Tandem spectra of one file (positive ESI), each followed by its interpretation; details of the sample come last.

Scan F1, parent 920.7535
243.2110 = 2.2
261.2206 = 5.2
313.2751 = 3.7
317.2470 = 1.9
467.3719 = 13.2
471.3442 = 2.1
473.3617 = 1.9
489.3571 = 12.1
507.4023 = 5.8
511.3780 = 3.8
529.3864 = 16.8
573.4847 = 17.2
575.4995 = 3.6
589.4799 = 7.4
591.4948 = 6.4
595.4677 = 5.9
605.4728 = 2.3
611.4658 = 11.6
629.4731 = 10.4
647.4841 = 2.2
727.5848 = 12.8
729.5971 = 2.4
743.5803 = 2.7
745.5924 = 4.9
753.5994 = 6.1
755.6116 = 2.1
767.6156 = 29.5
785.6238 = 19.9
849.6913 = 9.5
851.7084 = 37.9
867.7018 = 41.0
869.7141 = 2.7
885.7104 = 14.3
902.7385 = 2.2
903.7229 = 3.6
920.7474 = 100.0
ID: Ion formula probably C55H102NO9+. A better scan would help confirm this. Eluted at 7.5 min.

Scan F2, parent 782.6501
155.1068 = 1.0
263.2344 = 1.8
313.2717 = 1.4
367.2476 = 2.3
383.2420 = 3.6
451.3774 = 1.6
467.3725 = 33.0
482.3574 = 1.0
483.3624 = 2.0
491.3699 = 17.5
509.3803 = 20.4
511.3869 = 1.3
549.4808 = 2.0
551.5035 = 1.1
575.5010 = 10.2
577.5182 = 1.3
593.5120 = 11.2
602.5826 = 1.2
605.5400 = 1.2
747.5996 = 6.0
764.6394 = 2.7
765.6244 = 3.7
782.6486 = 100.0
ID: Ion formula probably C46H88NO8+. A better scan would help confirm this. (p = 0.69). Eluted at 7.3 min.
Peak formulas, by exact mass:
- 313.2717 C19H37O3+
- 367.2476 C21H35O5+
- 383.2420 C21H35O6+
- 451.3774 C28H51O4+
- 467.3725 C28H51O5+
- 509.3803 C30H53O6+
- 575.5010 C37H67O4+
- 577.5182 C37H69O4+
- 593.5120 C37H69O5+
- 764.6394 C46H86NO7+ (H2O lost)
- 765.6244 C46H85O8+ (NH3 lost)
- 782.6486 C46H88NO8+ (precursor)

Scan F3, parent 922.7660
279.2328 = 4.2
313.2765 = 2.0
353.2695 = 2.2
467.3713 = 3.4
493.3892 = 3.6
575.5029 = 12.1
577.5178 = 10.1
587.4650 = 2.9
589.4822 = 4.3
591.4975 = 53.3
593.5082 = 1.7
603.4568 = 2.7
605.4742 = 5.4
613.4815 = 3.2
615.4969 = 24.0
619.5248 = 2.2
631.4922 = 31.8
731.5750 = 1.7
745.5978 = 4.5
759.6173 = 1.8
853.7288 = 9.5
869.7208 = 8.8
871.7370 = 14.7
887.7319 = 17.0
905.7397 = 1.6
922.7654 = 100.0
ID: Ion C55H104NO9+, likely [M+NH4]+ of C55H100O9; structure open. (p = 0.78). Eluted at 8.1 min.
Peak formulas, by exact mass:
- 279.2328 C18H31O2+
- 353.2695 C21H37O4+
- 493.3892 C30H53O5+
- 575.5029 C37H67O4+
- 577.5178 C37H69O4+
- 589.4822 C37H65O5+
- 591.4975 C37H67O5+
- 605.4742 C37H65O6+
- 619.5248 C39H71O5+
- 869.7208 C55H97O7+ (2 H2O + NH3 lost)
- 887.7319 C55H99O8+ (H2O + NH3 lost)
- 922.7654 C55H104NO9+ (precursor)

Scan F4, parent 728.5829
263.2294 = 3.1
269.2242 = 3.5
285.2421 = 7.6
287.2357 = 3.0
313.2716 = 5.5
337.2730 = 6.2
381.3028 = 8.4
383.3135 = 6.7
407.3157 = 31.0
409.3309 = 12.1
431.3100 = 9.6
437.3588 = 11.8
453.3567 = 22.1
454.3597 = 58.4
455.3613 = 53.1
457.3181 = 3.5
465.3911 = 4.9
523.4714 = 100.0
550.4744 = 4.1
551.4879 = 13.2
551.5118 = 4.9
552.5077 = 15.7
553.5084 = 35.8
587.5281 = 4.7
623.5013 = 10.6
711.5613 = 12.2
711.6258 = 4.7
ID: Ion formula probably C45H78NO6+. A better scan would help confirm this. (p = 0.54). Eluted at 8.1 min.
Peak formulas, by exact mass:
- 285.2421 C17H33O3+
- 313.2716 C19H37O3+
- 337.2730 C21H37O3+
- 383.3135 C23H43O4+
- 407.3157 C25H43O4+
- 409.3309 C25H45O4+
- 437.3588 C27H49O4+
- 453.3567 C27H49O5+
- 465.3911 C29H53O4+
- 523.4714 C33H63O4+
- 623.5013 C41H67O4+
- 711.5613 C45H75O6+ (NH3 lost)

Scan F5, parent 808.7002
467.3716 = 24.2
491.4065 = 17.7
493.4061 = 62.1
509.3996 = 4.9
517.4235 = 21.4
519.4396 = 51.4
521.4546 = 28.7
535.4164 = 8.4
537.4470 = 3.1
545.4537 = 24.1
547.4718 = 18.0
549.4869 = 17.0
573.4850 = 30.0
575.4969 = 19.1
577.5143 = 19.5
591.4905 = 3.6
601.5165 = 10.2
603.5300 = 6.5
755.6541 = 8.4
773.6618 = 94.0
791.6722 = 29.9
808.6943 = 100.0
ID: Ion formula probably C49H94NO7+. Eluted at 8.3 min.
Peak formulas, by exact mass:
- 467.3716 C28H51O5+
- 491.4065 C31H55O4+
- 493.4061 C27H57O7+
- 519.4396 C33H59O4+
- 521.4546 C33H61O4+
- 547.4718 C35H63O4+
- 549.4869 C35H65O4+
- 577.5143 C37H69O4+
- 603.5300 C39H71O4+
- 755.6541 C49H87O5+ (2 H2O + NH3 lost)
- 773.6618 C49H89O6+ (H2O + NH3 lost)
- 791.6722 C49H91O7+ (NH3 lost)
- 808.6943 C49H94NO7+ (precursor)

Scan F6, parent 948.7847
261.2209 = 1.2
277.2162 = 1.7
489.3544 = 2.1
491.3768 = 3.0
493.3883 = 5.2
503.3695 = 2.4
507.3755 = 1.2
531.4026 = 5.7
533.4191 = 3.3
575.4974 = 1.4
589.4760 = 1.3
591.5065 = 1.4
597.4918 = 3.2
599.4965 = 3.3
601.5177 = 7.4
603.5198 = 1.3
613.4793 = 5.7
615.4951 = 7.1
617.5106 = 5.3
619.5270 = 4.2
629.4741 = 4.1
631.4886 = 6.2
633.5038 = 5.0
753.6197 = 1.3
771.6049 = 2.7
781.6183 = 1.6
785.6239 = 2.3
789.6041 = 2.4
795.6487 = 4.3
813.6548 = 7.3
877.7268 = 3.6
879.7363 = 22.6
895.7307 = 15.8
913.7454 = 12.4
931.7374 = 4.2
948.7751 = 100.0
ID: No confident formula. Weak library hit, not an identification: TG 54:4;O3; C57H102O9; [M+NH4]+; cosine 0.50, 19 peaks. Eluted at 7.8 min.

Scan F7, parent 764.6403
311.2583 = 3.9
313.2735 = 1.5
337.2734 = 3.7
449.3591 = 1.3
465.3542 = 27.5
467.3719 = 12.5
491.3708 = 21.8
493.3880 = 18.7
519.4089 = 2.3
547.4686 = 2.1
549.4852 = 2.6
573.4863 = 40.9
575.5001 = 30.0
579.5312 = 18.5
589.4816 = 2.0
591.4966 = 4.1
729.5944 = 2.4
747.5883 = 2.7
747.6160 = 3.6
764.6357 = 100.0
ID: No confident formula. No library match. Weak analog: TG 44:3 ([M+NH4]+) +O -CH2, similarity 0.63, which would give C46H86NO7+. Eluted at 7.9 min.

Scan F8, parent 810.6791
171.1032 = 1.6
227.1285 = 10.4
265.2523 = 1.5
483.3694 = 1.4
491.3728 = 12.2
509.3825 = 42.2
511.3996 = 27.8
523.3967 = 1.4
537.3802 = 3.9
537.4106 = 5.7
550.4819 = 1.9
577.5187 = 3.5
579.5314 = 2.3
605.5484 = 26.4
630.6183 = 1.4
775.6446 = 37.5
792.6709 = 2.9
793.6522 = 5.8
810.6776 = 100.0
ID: Ion formula probably C48H92NO8+. A better scan would help confirm this. (p = 0.76). Eluted at 8.0 min.
Peak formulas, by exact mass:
- 227.1285 C12H19O4+
- 509.3825 C30H53O6+
- 511.3996 C30H55O6+
- 537.4106 C32H57O6+
- 550.4819 C34H64NO4+
- 577.5187 C37H69O4+
- 579.5314 C37H71O4+
- 605.5484 C39H73O4+
- 775.6446 C48H87O7+ (H2O + NH3 lost)
- 792.6709 C48H90NO7+ (H2O lost)
- 793.6522 C48H89O8+ (NH3 lost)
- 810.6776 C48H92NO8+ (precursor)

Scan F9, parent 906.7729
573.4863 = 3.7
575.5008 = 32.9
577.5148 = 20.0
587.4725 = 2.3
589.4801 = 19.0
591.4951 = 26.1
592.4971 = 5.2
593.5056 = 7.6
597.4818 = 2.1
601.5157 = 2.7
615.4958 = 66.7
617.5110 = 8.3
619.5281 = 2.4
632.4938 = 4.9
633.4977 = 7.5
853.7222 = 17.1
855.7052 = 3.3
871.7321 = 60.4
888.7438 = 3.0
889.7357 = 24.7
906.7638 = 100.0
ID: No confident formula. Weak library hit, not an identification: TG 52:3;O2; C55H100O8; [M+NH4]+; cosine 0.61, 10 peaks. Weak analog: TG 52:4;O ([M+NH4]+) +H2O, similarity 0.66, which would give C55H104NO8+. Eluted at 8.3 min.

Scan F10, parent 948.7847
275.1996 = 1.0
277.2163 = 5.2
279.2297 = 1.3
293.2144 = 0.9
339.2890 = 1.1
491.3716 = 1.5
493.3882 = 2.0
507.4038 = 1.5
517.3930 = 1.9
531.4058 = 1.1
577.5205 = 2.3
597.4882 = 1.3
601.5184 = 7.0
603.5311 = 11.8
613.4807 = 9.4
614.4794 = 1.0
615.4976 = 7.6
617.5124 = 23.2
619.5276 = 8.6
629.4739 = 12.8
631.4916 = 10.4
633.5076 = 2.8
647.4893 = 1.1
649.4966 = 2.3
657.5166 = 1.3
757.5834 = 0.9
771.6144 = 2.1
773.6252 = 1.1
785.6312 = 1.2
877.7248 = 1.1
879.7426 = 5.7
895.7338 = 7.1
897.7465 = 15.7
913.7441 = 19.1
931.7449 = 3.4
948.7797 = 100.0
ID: Ion formula probably C57H106NO9+. Eluted at 8.3 min.
Peak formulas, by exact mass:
- 275.1996 C18H27O2+
- 277.2163 C18H29O2+
- 279.2297 C18H31O2+
- 339.2890 C21H39O3+
- 491.3716 C30H51O5+
- 493.3882 C30H53O5+
- 507.4038 C31H55O5+
- 531.4058 C33H55O5+
- 577.5205 C37H69O4+
- 601.5184 C39H69O4+
- 603.5311 C39H71O4+
- 615.4976 C39H67O5+
- 617.5124 C39H69O5+
- 619.5276 C39H71O5+
- 631.4916 C39H67O6+
- 633.5076 C39H69O6+
- 647.4893 C39H67O7+
- 773.6252 C48H85O7+
- 877.7248 C57H97O6+ (H9NO3 lost)
- 895.7338 C57H99O7+ (2 H2O + NH3 lost)
- 913.7441 C57H101O8+ (H2O + NH3 lost)
- 948.7797 C57H106NO9+ (precursor)

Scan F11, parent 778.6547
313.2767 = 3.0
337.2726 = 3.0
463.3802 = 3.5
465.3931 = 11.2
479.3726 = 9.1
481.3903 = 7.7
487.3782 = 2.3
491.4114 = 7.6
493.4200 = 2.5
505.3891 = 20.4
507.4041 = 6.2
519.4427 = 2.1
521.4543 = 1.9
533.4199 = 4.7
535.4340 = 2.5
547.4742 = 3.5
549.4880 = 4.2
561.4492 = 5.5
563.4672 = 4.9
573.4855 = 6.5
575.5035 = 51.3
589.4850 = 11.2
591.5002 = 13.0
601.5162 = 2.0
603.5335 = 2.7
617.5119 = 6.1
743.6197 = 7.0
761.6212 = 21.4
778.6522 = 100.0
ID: Ion formula probably C47H88NO7+. Eluted at 8.0 min.
Peak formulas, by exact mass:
- 337.2726 C21H37O3+
- 463.3802 C29H51O4+
- 465.3931 C29H53O4+
- 479.3726 C29H51O5+
- 481.3903 C29H53O5+
- 491.4114 C31H55O4+
- 505.3891 C31H53O5+
- 507.4041 C31H55O5+
- 519.4427 C33H59O4+
- 533.4199 C33H57O5+
- 535.4340 C33H59O5+
- 547.4742 C35H63O4+
- 549.4880 C35H65O4+
- 561.4492 C35H61O5+
- 563.4672 C35H63O5+
- 573.4855 C37H65O4+
- 575.5035 C37H67O4+
- 589.4850 C37H65O5+
- 591.5002 C37H67O5+
- 603.5335 C39H71O4+
- 617.5119 C39H69O5+
- 743.6197 C47H83O6+ (H2O + NH3 lost)
- 778.6522 C47H88NO7+ (precursor)

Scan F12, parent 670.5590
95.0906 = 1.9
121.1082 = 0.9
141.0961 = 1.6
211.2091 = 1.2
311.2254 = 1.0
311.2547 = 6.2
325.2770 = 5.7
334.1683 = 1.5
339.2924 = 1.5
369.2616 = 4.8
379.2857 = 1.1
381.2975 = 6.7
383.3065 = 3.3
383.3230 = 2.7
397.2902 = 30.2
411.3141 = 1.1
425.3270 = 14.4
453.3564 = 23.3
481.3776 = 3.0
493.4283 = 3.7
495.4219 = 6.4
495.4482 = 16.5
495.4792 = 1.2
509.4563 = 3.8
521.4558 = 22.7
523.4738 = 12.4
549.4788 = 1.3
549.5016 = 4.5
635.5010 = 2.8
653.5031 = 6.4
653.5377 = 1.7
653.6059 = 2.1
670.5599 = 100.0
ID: Ion formula probably C39H76NO7+. Likely class: Glycerolipids. A better scan would help confirm this. (p = 0.84). Eluted at 7.2 min.
Peak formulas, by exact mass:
- 369.2616 C21H37O5+
- 381.2975 C23H41O4+
- 425.3270 C25H45O5+
- 453.3564 C27H49O5+
- 493.4283 C31H57O4+
- 495.4792 C32H63O3+
- 509.4563 C32H61O4+
- 521.4558 C33H61O4+
- 523.4738 C33H63O4+
- 653.5377 C39H73O7+ (NH3 lost)
- 670.5599 C39H76NO7+ (precursor)

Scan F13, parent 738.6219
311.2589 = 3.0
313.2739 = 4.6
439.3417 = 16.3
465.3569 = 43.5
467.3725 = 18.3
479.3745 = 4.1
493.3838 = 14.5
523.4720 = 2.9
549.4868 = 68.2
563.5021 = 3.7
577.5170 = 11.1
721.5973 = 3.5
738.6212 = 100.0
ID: Ion formula probably C44H84NO7+. Eluted at 7.9 min.
Peak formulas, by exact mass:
- 311.2589 C19H35O3+
- 313.2739 C19H37O3+
- 439.3417 C26H47O5+
- 465.3569 C28H49O5+
- 467.3725 C28H51O5+
- 479.3745 C29H51O5+
- 523.4720 C33H63O4+
- 549.4868 C35H65O4+
- 563.5021 C36H67O4+
- 577.5170 C37H69O4+
- 721.5973 C44H81O7+ (NH3 lost)
- 738.6212 C44H84NO7+ (precursor)

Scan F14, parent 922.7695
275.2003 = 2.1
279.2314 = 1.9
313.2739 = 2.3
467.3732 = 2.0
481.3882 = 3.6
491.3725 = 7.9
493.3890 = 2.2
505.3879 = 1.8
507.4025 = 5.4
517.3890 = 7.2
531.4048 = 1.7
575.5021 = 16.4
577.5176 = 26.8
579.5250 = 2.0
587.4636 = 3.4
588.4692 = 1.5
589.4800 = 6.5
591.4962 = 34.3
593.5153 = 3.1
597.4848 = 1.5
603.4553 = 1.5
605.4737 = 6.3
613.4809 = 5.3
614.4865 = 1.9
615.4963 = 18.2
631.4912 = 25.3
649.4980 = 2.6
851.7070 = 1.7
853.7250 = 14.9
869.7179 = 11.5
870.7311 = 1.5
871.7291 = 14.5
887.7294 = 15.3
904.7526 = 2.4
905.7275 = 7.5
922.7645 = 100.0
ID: Ion formula probably C55H104NO9+. (p = 0.78). Eluted at 8.3 min.
Peak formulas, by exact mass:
- 275.2003 C18H27O2+
- 279.2314 C18H31O2+
- 313.2739 C19H37O3+
- 467.3732 C28H51O5+
- 481.3882 C29H53O5+
- 491.3725 C30H51O5+
- 493.3890 C30H53O5+
- 505.3879 C31H53O5+
- 575.5021 C37H67O4+
- 577.5176 C37H69O4+
- 589.4800 C37H65O5+
- 591.4962 C37H67O5+
- 593.5153 C37H69O5+
- 605.4737 C37H65O6+
- 649.4980 C39H69O7+
- 851.7070 C55H95O6+ (H9NO3 lost)
- 869.7179 C55H97O7+ (2 H2O + NH3 lost)
- 887.7294 C55H99O8+ (H2O + NH3 lost)
- 904.7526 C55H102NO8+ (H2O lost)
- 922.7645 C55H104NO9+ (precursor)

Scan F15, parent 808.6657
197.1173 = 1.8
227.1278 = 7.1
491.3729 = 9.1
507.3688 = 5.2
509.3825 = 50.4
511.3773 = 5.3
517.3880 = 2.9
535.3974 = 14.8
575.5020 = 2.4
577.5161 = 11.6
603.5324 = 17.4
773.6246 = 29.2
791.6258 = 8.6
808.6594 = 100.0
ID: Ion formula probably C48H90NO8+. Eluted at 7.6 min.
Peak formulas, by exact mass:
- 227.1278 C12H19O4+
- 491.3729 C30H51O5+
- 507.3688 C30H51O6+
- 509.3825 C30H53O6+
- 535.3974 C32H55O6+
- 575.5020 C37H67O4+
- 577.5161 C37H69O4+
- 603.5324 C39H71O4+
- 773.6246 C48H85O7+ (H2O + NH3 lost)
- 808.6594 C48H90NO8+ (precursor)

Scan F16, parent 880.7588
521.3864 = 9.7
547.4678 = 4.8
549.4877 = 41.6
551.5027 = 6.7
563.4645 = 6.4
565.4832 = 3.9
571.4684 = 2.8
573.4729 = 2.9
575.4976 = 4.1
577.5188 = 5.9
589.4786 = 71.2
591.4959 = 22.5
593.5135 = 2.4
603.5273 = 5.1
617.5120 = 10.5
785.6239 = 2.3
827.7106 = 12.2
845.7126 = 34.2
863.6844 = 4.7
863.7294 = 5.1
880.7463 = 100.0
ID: Ion formula probably C53H102NO8+. Eluted at 8.1 min.

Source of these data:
Species: Homo sapiens
Dose: 1 uM
Method: positive ion mode
Material: white adipose tissue
Time: 7 days
Data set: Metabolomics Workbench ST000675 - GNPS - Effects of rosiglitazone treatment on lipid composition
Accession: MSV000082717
